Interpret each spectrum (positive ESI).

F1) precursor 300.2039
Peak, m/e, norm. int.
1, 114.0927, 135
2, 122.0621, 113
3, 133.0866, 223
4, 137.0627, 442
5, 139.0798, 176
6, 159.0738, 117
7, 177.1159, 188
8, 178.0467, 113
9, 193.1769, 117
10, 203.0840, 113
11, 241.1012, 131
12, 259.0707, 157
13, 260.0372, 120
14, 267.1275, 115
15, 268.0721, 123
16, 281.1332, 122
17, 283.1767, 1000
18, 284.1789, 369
Mass differences fit NH3 to 283.1767. Ion formula C12H30NO7+; adduct and structure open. This scan alone may not settle the call. Much of the strong signal is not assigned to this ion. RT 2.1 min.

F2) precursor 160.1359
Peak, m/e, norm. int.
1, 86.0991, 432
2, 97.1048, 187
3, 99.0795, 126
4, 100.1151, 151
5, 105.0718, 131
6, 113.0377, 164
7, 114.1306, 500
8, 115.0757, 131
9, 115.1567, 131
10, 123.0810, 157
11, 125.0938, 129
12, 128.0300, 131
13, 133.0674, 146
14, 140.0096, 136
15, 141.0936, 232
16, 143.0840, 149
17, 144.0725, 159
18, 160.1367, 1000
Mass differences fit CH2O2 to 114.1306, C2H4O2 to 100.1151. RT 2.1 min.

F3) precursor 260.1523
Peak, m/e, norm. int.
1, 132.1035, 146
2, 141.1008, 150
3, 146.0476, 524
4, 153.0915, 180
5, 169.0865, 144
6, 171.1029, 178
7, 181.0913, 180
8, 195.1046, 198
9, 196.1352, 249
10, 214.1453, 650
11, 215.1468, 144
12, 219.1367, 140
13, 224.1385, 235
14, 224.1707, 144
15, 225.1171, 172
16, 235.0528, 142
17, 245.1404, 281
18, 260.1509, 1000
Mass differences fit H2O + NH3 to 225.1171, CH2O2 to 214.1453, CH2O2 + H2O to 196.1352. Ion formula probably C12H22NO5+. RT 2.1 min.

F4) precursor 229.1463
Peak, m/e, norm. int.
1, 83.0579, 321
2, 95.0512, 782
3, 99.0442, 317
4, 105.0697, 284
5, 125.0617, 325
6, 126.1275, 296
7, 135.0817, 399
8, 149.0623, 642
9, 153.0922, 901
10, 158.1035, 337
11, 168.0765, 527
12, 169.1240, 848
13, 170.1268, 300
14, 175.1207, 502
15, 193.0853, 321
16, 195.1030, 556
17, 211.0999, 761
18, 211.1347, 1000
Mass differences fit H2O to 211.1347, C2H4O2 to 169.1240. Ion formula probably C12H21O4+. RT 2.1 min.

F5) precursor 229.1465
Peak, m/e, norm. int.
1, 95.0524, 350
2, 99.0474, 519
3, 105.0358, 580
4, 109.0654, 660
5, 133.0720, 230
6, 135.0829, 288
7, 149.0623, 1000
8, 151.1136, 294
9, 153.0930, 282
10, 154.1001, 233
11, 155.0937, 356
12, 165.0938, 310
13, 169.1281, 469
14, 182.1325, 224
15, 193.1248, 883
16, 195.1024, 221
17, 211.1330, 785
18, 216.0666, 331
Mass differences fit 2 H2O to 193.1248. Likely formula C12H20O4 ([M+H]+, ion C12H21O4+). This scan alone may not settle the call. RT 2.2 min.

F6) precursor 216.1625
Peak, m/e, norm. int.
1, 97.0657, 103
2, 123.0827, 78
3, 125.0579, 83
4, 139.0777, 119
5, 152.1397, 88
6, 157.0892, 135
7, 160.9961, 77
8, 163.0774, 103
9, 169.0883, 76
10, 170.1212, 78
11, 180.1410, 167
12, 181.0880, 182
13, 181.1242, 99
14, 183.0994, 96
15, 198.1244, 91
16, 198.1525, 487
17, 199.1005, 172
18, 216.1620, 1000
Mass differences fit H2O to 198.1525, H2O + NH3 to 181.1242, 2 H2O to 180.1410, C3H9N to 157.0892. Ion formula probably C11H22NO3+. RT 2.2 min.

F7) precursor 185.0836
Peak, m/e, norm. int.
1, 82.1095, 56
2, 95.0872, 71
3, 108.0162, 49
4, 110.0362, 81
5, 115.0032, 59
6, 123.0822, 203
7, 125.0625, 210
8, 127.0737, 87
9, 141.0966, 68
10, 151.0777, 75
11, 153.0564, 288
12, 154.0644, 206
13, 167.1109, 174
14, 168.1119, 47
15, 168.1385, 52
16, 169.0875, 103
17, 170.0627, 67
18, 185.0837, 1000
Mass differences fit CH4O to 153.0564, C2H4O2 to 125.0625. Ion formula probably C9H13O4+. RT 2.2 min.

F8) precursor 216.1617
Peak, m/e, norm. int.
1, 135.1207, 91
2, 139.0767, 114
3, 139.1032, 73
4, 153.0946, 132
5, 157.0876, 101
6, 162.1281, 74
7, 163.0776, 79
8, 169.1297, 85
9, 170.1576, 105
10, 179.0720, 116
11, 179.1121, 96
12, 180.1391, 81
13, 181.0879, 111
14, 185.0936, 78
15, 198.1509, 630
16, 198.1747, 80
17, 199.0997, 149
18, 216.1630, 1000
Mass differences fit H2O to 198.1509, 2 H2O to 180.1391, CH2O2 to 170.1576, C3H9N to 157.0876. Ion formula probably C11H22NO3+. RT 2.2 min.

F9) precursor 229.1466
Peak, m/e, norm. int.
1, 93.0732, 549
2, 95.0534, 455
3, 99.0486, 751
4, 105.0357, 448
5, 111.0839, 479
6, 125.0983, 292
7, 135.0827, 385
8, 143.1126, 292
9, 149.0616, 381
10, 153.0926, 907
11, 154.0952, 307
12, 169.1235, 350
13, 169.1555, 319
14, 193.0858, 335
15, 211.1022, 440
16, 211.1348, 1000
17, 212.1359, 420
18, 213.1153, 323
Mass differences fit H2O to 211.1348. Ion formula C12H21O4+; adduct and structure open. This scan alone may not settle the call. Much of the strong signal is not assigned to this ion. RT 2.2 min.

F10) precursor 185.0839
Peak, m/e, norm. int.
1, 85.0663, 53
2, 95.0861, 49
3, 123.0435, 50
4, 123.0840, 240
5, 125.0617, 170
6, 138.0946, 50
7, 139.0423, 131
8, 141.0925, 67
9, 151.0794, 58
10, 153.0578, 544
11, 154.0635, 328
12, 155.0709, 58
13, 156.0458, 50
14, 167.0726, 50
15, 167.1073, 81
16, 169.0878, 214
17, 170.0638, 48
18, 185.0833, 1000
Mass differences fit CH4O to 153.0578, C2H6O to 139.0423, C2H4O2 to 125.0617. Ion formula probably C9H13O4+. RT 2.2 min.

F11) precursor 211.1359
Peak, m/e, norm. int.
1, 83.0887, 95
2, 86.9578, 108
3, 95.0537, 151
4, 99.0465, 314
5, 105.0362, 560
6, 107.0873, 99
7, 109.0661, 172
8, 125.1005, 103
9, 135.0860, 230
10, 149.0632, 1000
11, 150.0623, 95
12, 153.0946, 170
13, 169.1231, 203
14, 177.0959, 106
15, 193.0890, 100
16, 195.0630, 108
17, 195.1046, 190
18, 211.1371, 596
Ion formula C12H19O3+; adduct and structure open. This scan alone may not settle the call. Much of the strong signal is not assigned to this ion. RT 2.3 min.

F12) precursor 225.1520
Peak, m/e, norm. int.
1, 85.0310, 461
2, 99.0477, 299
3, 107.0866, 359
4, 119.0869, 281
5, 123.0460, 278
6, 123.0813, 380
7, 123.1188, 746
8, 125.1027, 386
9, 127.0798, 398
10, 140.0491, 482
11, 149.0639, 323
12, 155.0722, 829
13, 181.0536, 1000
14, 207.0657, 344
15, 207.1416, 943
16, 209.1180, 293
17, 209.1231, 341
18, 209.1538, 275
Mass differences fit H2O to 207.1416. Low-mass fragments fit 123.1188 C9H15+, 119.0869 C9H11+. RT 2.3 min.

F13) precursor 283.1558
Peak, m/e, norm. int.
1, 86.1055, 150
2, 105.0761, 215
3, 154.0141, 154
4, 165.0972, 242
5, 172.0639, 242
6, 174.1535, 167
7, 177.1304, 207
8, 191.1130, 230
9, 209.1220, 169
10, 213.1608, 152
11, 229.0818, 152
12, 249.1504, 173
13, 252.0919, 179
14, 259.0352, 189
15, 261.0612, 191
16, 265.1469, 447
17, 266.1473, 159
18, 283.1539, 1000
Mass differences fit H2O to 265.1469. Ion formula probably C15H23O5+. RT 2.3 min.

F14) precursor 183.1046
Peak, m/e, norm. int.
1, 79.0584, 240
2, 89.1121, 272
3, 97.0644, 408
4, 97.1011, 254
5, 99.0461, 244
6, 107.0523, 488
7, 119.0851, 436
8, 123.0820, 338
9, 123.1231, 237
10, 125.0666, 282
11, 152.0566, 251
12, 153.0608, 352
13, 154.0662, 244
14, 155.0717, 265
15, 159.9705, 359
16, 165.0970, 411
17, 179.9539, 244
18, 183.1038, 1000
Mass differences fit C2H4O2 to 123.0820. Ion formula C10H15O3+; adduct and structure open. This scan alone may not settle the call. Much of the strong signal is not assigned to this ion. RT 2.3 min.

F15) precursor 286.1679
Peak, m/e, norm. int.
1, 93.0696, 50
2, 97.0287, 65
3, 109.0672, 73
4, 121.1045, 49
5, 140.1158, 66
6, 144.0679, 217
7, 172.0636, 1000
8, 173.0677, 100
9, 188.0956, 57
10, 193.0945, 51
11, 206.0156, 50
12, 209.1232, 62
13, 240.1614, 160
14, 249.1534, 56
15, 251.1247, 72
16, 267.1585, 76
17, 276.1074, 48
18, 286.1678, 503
Mass differences fit CH2O2 to 240.1614. Likely formula C14H23NO5 ([M+H]+, ion C14H24NO5+). Likely class: Carboxylic acids and derivatives. This scan alone may not settle the call. RT 2.3 min.

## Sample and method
Source: Homo sapiens
Mass spectrometer: maXis
Preparation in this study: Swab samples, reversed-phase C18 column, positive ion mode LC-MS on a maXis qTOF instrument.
Material: swab, mouth
Method: C18 column, positive mode, maXis
Dataset: Surferbiome Morocco
Keywords: surferbiome, americangut
